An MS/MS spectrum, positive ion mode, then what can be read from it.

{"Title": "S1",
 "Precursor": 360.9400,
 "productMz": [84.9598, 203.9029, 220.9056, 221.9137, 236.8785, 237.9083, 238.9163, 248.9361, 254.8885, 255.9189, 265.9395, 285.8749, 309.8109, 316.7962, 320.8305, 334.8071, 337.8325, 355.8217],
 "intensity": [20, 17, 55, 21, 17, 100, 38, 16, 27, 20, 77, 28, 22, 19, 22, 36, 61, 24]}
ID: Reads as inorganic or metal-containing ion. Energy setting: 25.

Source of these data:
Organism listed for the study: Homo sapiens
Dataset: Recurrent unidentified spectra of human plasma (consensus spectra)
